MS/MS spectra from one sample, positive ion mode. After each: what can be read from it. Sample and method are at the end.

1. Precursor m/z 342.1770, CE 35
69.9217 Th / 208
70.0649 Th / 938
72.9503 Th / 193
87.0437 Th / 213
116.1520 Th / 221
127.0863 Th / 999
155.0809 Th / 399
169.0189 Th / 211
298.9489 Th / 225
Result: No confident formula. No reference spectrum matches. Retention time: 643 s.

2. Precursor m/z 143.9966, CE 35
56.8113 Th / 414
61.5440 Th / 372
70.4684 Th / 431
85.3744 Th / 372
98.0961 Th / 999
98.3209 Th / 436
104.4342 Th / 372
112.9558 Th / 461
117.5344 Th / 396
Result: Likely inorganic or metal-containing ion. This scan alone may not settle the call. (p = 0.78). Retention time: 645 s.

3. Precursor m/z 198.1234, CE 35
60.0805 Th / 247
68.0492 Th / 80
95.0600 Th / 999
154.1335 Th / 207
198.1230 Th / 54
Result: Likely Hercynine, C[N+](C)(C)C(Cc1cnc[nH]1)C(=O)[O-] (C9H15N3O2, [M+H]+). Class: Carboxylic acids and derivatives. (p = 0.71). Retention time: 645 s.
Peak formulas, by exact mass: 60.0805 C3H10N+ protonated trimethylamine; 68.0492 C4H6N+; 95.0600 C5H7N2+; 154.1335 C8H16N3+ loss of CO2; 198.1230 C9H16N3O2+ (precursor)
Chance of each structure for C9H15N3O2 [M+H]+: Hercynine, C[N+](C)(C)C(Cc1cnc[nH]1)C(=O)[O-], p=71%; other, p=29%

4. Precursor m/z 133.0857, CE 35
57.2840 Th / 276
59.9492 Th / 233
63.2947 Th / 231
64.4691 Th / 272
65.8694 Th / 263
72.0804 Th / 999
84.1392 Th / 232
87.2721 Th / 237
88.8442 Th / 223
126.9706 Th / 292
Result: C6H13O3+; most likely C6H12O3 as [M+H]+. No structure assigned. Much of the strong signal is not assigned to this ion. Retention time: 647 s.

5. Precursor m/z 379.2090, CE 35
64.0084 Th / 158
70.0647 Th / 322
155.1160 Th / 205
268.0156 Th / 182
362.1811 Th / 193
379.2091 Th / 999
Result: Tentatively Arg-Gly-Phe, NC(N)=NCCCC(N)C(=O)NCC(=O)NC(Cc1ccccc1)C(=O)O or a related isomer (C17H26N6O4, [M+H]+). Class: Polypeptides. This scan alone may not settle the call. (p = 0.58). Retention time: 649 s.
Peak formulas, by exact mass: 70.0647 C4H8N+; 362.1811 C17H24N5O4+ loss of NH3; 379.2091 C17H27N6O4+ (precursor)
Chance of each structure for C17H26N6O4 [M+H]+: Arg-Gly-Phe, NC(N)=NCCCC(N)C(=O)NCC(=O)NC(Cc1ccccc1)C(=O)O, p=58%; other, p=42%

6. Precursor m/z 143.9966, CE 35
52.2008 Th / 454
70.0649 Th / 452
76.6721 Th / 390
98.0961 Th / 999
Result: Likely inorganic or metal-containing ion. This scan alone may not settle the call. (p = 0.78). Retention time: 651 s.

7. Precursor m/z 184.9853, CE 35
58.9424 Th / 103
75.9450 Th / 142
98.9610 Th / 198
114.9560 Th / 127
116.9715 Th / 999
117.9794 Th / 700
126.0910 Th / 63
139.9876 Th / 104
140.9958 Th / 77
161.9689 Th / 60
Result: Likely inorganic or metal-containing ion. (p = 0.80). Retention time: 652 s.

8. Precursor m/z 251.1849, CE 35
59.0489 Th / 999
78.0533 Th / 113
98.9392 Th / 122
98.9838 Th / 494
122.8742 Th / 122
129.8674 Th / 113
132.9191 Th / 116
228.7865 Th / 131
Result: Best ion formula, uncertain: C12H27O5+. Much of the strong signal is not assigned to this ion. Retention time: 653 s.

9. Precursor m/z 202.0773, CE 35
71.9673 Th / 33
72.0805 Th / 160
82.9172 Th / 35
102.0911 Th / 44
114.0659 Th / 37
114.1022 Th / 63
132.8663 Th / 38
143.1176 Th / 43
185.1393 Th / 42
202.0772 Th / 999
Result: No confident formula. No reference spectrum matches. The spectrum may be mixed. Retention time: 653 s.

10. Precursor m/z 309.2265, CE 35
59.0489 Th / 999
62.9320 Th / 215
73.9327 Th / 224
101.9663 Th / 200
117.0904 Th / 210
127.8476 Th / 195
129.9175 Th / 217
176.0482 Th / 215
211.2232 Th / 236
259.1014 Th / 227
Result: Likely PPG (5), CC(O)COC(C)COC(C)COC(C)COC(C)CO (C15H32O6, [M+H]+). Much of the strong signal is not assigned to this ion. Retention time: 653 s.

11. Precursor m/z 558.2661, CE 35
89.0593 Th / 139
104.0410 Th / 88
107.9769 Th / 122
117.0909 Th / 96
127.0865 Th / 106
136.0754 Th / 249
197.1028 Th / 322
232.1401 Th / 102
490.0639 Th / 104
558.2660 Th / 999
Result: C26H36N7O7+; most likely C26H35N7O7 as [M+H]+. No structure assigned. Class: Polypeptides. This scan alone may not settle the call. (p = 0.93) The spectrum may be mixed. Retention time: 653 s.
Peak formulas, by exact mass: 117.0909 C6H13O2+; 127.0865 C6H11N2O+; 136.0754 C8H10NO+; 197.1028 C8H13N4O2+; 232.1401 C8H18N5O3+; 558.2660 C26H36N7O7+ (precursor)
Chance of each structure for C26H35N7O7 [M+H]+: N=C(N)NCCCC(NC(=O)CN)C(=O)NC(Cc1ccc(O)cc1)C(=O)NC(Cc1ccc(O)cc1)C(=O)O (in silico), p=12%; other, p=88%

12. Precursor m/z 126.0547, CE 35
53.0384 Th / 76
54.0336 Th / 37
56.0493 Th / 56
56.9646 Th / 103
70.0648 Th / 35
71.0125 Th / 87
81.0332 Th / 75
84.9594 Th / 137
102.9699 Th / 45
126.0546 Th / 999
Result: C6H8NO2+; most likely C6H7NO2 as [M+H]+. No structure assigned. (p = 0.80). Retention time: 654 s.
Peak formulas, by exact mass: 53.0384 C4H5+ loss of C2H3NO2; 54.0336 C3H4N+ loss of C3H4O2; 56.0493 C3H6N+ loss of C3H2O2; 70.0648 C4H8N+ loss of C2O2; 71.0125 C3H3O2+ loss of C3H5N; 81.0332 C5H5O+ loss of CH3NO; 126.0546 C6H8NO2+ (precursor)
Chance of each structure for C6H7NO2 [M+H]+: 7-methyl-4H-1,4-oxazepin-5-one, CC1=CC(=O)NC=CO1, p=9%; 2-methyl-4H-1,4-oxazepin-5-one, CC1=CNC(=O)C=CO1, p=6%; Cc1occc(=O)c1N (in silico), p=4%; 2-methyl-1,4-oxazepin-6-ol, CC1=CN=CC(O)=CO1, p=3%; Cc1c(N)occc1=O (in silico), p=3%; other, p=75%

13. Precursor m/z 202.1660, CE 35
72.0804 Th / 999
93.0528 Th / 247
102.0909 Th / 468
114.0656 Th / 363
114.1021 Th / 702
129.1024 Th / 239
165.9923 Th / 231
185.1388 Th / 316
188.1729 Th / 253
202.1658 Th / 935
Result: C8H20N5O+; most likely C8H19N5O as [M+H]+. No structure assigned. Class: Carboxylic acids and derivatives. This scan alone may not settle the call. (p = 0.90) The spectrum may be mixed. Retention time: 654 s.
Peak formulas, by exact mass: 72.0804 C4H10N+; 102.0909 C5H12NO+; 114.0656 C4H8N3O+ loss of C4H12N2; 114.1021 C5H12N3+ loss of C3H8N2O; 129.1024 C6H13N2O+ loss of C2H7N3; 185.1388 C8H17N4O+ loss of NH3; 202.1658 C8H20N5O+ (precursor)
Chance of each structure for C8H19N5O [M+H]+: N=C(N)NCCCCNC(=O)CCN (in silico), p=5%; 2-amino-N-[4-(diaminomethylideneamino)butyl]propanamide, CC(N)C(=O)NCCCCN=C(N)N (in silico), p=4%; CNCC(=O)NCCCCNC(=N)N (in silico), p=3%; other, p=88%

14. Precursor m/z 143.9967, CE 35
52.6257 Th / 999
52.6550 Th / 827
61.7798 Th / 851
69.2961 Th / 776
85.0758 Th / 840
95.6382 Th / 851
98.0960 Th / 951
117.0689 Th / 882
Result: Likely inorganic or metal-containing ion. This scan alone may not settle the call. (p = 0.78). Retention time: 654 s.

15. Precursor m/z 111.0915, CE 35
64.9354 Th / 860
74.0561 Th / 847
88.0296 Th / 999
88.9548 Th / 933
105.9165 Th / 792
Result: Best ion formula, uncertain: C6H11N2+. Much of the strong signal is not assigned to this ion. Retention time: 655 s.

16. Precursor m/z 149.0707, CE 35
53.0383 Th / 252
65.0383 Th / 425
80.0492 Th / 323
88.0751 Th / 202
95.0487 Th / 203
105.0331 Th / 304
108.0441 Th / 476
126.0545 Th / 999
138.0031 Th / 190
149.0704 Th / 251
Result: The ion is C8H9N2O+. (p = 0.98). Retention time: 656 s.
Peak formulas, by exact mass: 53.0383 C4H5+ loss of C4H4N2O; 65.0383 C5H5+ loss of C3H4N2O; 80.0492 C5H6N+ loss of C3H3NO; 95.0487 C6H7O+ loss of C2H2N2; 105.0331 C7H5O+ loss of CH4N2; 108.0441 C6H6NO+ loss of C2H3N; 149.0704 C8H9N2O+ (precursor)

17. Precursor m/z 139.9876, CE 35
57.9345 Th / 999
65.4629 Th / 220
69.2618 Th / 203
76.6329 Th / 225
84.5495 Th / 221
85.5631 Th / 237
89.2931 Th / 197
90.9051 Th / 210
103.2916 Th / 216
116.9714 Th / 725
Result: Likely inorganic or metal-containing ion. This scan alone may not settle the call. (p = 0.78). Retention time: 658 s.

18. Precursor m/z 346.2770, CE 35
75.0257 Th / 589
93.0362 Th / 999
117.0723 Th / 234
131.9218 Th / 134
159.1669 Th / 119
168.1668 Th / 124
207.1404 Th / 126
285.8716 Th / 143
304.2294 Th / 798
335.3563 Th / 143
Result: Losses from the precursor: C3H6 to 304.2294. Formula candidates: C19H40NO2S+ (score 0.30, explains 58%). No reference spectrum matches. Retention time: 658 s.

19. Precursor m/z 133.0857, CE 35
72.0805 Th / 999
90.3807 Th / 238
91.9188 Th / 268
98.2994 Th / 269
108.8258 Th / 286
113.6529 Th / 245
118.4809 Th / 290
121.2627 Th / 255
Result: The ion is C6H13O3+. This scan alone may not settle the call. Much of the strong signal is not assigned to this ion. Retention time: 659 s.

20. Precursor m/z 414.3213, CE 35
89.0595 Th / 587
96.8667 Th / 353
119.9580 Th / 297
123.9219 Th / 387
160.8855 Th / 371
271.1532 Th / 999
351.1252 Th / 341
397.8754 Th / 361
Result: Best ion formula, uncertain: C23H44NO5+. This scan alone may not settle the call. Much of the strong signal is not assigned to this ion. Retention time: 660 s.

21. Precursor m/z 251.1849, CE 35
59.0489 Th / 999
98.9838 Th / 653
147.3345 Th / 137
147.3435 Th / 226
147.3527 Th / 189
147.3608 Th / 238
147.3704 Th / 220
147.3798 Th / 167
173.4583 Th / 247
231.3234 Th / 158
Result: Best ion formula, uncertain: C12H27O5+. Much of the strong signal is not assigned to this ion. Retention time: 660 s.

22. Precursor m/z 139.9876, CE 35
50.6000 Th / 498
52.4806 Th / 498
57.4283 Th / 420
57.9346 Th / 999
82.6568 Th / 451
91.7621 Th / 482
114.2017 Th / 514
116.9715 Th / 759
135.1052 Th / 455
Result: Likely inorganic or metal-containing ion. This scan alone may not settle the call. (p = 0.78). Retention time: 662 s.

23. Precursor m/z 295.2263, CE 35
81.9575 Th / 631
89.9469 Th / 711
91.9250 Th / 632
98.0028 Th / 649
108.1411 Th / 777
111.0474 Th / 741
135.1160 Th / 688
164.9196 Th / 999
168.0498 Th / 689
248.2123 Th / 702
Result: The ion is C18H31O3+. This scan alone may not settle the call. Much of the strong signal is not assigned to this ion. Retention time: 662 s.

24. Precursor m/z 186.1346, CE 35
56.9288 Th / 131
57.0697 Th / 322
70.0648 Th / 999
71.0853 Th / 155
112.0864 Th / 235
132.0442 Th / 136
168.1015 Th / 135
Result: Best ion formula, uncertain: C7H16N5O+. (p = 0.68) The spectrum may be mixed. Retention time: 663 s.
Peak formulas, by exact mass: 57.0697 C4H9+; 70.0648 C4H8N+; 112.0864 C5H10N3+ loss of C2H6N2O

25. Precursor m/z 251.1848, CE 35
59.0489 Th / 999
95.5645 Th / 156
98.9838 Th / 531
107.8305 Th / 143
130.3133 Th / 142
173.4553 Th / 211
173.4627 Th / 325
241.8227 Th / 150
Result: Best ion formula, uncertain: C12H27O5+. Much of the strong signal is not assigned to this ion. The spectrum may be mixed. Retention time: 663 s.

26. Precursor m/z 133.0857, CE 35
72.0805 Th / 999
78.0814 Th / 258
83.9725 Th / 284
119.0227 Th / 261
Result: Best ion formula, uncertain: C6H13O3+. Much of the strong signal is not assigned to this ion. Retention time: 663 s.

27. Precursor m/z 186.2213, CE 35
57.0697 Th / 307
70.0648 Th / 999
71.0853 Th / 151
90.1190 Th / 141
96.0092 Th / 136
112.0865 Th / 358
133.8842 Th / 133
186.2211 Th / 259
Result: The ion is C12H28N+. The spectrum may be mixed. Retention time: 664 s.

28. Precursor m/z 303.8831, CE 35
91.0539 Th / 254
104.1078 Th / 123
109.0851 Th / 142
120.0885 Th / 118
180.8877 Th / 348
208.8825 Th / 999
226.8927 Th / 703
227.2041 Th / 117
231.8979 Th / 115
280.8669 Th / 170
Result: Likely inorganic or metal-containing ion. (p = 0.80) The spectrum may be mixed. Retention time: 664 s.

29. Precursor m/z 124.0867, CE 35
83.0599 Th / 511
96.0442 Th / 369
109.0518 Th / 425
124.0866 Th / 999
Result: The ion is C6H10N3+. The spectrum may be mixed. Retention time: 666 s.

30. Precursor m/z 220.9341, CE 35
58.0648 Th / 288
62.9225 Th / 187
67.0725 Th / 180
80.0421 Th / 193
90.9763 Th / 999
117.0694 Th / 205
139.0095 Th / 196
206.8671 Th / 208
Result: No confident formula. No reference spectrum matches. Retention time: 667 s.

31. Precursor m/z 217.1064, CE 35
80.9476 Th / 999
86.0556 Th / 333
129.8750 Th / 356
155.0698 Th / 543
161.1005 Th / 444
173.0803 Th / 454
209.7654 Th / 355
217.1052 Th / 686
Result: Best ion formula, uncertain: C10H17O5+. This scan alone may not settle the call. Much of the strong signal is not assigned to this ion. Retention time: 668 s.

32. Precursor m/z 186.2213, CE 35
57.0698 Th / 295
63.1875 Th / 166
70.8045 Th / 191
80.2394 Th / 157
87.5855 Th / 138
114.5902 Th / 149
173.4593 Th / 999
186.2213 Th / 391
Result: The ion is C12H28N+. This scan alone may not settle the call. Much of the strong signal is not assigned to this ion. Retention time: 670 s.

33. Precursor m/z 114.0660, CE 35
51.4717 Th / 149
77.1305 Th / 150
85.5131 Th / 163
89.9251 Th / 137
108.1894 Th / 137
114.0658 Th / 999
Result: The ion is C4H8N3O+. This scan alone may not settle the call. Retention time: 671 s.

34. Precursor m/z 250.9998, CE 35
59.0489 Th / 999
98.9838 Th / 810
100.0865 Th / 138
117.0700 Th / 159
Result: Best ion formula, uncertain: C6H14Cl2O4P+. (p = 0.54) The spectrum may be mixed. Retention time: 671 s.
Peak formulas, by exact mass: 59.0489 C3H7O+
Chance of each structure for C6H13Cl2O4P [M+H]+: Bis-(1-chloro-2-propyl) phosphate, CC(CCl)OP(=O)(O)OC(C)CCl, p=24%; other, p=76%

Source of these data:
Acquired on: Obitrap ID-X Tribrid
Run type: pooled QC
Method: HILIC, positive ESI, metabolomics
This injection: material: Bone
Data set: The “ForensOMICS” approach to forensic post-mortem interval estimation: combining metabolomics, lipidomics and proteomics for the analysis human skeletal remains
